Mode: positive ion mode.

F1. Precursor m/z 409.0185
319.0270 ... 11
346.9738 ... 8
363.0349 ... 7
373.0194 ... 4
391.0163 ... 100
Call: Likely inorganic or metal-containing ion. This scan alone may not settle the call. Confidence 0.78. RT 10.4 min. Energy setting: 35.

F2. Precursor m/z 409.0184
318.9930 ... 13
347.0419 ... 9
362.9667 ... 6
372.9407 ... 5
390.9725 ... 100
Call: Likely inorganic or metal-containing ion. This scan alone may not settle the call. Confidence 0.78. RT 10.3 min. Energy setting: 35.

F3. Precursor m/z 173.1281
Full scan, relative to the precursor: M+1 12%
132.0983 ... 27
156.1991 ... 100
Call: Ion formula probably C8H17N2O2+. This scan alone may not settle the call. Much of the strong signal is not assigned to this ion. RT 11.7 min. Energy setting: 35.

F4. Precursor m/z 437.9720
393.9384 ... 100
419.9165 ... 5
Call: Likely inorganic or metal-containing ion. This scan alone may not settle the call. Confidence 0.78. RT 10.2 min. Energy setting: 35.

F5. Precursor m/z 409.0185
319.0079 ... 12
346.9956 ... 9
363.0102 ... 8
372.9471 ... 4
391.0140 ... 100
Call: Likely inorganic or metal-containing ion. This scan alone may not settle the call. Confidence 0.78. RT 10.3 min. Energy setting: 35.

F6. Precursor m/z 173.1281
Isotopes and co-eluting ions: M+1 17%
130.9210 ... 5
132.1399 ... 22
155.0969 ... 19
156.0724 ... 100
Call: Ion formula probably C8H17N2O2+. This scan alone may not settle the call. Much of the strong signal is not assigned to this ion. RT 11.8 min. Energy setting: 35.

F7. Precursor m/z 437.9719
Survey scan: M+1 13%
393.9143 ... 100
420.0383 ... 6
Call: Likely inorganic or metal-containing ion. This scan alone may not settle the call. Confidence 0.78. RT 10.4 min. Energy setting: 35.

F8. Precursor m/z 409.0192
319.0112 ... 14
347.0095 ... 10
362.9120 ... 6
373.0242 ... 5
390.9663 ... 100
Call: Likely inorganic or metal-containing ion. Confidence 0.80. RT 10.5 min. Energy setting: 35.

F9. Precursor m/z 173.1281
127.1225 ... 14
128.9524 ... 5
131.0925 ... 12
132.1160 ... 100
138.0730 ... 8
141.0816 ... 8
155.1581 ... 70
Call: C8H17N2O2+; most likely C8H16N2O2 as [M+H]+. No structure assigned. This scan alone may not settle the call. Confidence 0.74. RT 11.5 min. Energy setting: 35.
Assigned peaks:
  m/z 127.1225 C7H15N2+ (CH2O2 lost)

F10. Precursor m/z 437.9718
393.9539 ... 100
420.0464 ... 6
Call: Likely inorganic or metal-containing ion. This scan alone may not settle the call. Confidence 0.78. RT 10.3 min. Energy setting: 35.

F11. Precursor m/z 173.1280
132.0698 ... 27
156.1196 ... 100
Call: Ion formula probably C8H17N2O2+. This scan alone may not settle the call. Much of the strong signal is not assigned to this ion. RT 11.8 min. Energy setting: 35.

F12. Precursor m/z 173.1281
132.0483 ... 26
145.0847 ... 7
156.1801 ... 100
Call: Ion formula probably C8H17N2O2+. This scan alone may not settle the call. Much of the strong signal is not assigned to this ion. RT 11.7 min. Energy setting: 35.

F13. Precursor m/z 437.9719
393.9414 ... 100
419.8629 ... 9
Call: Likely inorganic or metal-containing ion. Confidence 0.65. RT 10.4 min. Energy setting: 35.

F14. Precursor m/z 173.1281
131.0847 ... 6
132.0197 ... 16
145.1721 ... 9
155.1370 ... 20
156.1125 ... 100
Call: Ion formula probably C8H17N2O2+. This scan alone may not settle the call. Much of the strong signal is not assigned to this ion. RT 11.9 min. Energy setting: 35.

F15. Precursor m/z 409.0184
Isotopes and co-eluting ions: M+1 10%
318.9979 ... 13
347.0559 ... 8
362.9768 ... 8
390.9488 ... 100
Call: Likely inorganic or metal-containing ion. Confidence 0.80. RT 10.3 min. Energy setting: 35.

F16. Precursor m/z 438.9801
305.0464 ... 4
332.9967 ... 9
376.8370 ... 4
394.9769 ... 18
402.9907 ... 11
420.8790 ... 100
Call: Likely inorganic or metal-containing ion. This scan alone may not settle the call. Confidence 0.78. RT 10.3 min. Energy setting: 35.

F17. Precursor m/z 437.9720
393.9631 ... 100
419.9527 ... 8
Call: Likely inorganic or metal-containing ion. Confidence 0.65. RT 10.4 min. Energy setting: 35.

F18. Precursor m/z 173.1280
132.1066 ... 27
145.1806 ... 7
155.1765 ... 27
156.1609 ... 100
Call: Ion formula C8H17N2O2+; adduct and structure open. This scan alone may not settle the call. Much of the strong signal is not assigned to this ion. RT 11.6 min. Energy setting: 35.

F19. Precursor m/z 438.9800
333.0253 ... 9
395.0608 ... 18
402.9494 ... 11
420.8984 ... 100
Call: Likely inorganic or metal-containing ion. This scan alone may not settle the call. Confidence 0.78. RT 10.2 min. Energy setting: 35.

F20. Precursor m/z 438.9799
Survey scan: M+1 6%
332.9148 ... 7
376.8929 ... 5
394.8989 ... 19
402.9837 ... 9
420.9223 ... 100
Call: Likely inorganic or metal-containing ion. This scan alone may not settle the call. Confidence 0.78. RT 10.3 min. Energy setting: 35.

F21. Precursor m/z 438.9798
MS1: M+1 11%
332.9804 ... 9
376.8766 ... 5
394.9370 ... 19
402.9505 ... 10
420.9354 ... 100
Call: Likely inorganic or metal-containing ion. Confidence 0.80. RT 10.3 min. Energy setting: 35.

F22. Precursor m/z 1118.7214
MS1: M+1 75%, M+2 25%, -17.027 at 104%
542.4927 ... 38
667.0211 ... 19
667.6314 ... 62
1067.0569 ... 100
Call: Ion formula probably C60H96N9O11+. This ion alone may not settle the call. Much of the strong signal is not assigned to this ion. RT 11.0 min. Energy setting: 35.

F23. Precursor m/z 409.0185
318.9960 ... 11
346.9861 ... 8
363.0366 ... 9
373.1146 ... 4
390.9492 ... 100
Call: Likely inorganic or metal-containing ion. Confidence 0.80. RT 10.4 min. Energy setting: 35.

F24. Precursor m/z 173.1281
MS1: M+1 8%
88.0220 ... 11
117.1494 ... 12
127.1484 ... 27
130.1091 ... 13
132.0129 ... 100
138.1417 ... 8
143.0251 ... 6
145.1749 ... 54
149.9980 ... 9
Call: Ion formula probably C8H17N2O2+. This scan alone may not settle the call. Much of the strong signal is not assigned to this ion. RT 11.7 min. Energy setting: 35.

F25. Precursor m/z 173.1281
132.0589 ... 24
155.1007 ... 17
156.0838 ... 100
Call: Ion formula probably C8H17N2O2+. This scan alone may not settle the call. Much of the strong signal is not assigned to this ion. RT 11.6 min. Energy setting: 35.

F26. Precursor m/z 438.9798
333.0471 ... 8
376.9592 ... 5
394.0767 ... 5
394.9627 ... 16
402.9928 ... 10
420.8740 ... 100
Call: Likely inorganic or metal-containing ion. Confidence 0.80. RT 10.4 min. Energy setting: 35.

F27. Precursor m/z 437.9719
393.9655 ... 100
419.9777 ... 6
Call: Likely inorganic or metal-containing ion. This scan alone may not settle the call. Confidence 0.78. RT 10.3 min. Energy setting: 35.

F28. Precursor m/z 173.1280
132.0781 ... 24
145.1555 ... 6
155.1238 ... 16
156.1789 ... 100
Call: Ion formula C8H17N2O2+; adduct and structure open. This scan alone may not settle the call. Much of the strong signal is not assigned to this ion. RT 11.6 min. Energy setting: 35.

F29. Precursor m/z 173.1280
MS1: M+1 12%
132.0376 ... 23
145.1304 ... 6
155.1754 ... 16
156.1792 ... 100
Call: Ion formula probably C8H17N2O2+. This scan alone may not settle the call. Much of the strong signal is not assigned to this ion. RT 11.8 min. Energy setting: 35.

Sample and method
Study organism: Brassica oleracea var. capitata
Acquired on: LTQ-FT (Thermo Fisher Scientific)
Run details: tissue: leaf; organism: Brassica oleracea var. capitata; cultivar: YR Tenkuu
Dataset: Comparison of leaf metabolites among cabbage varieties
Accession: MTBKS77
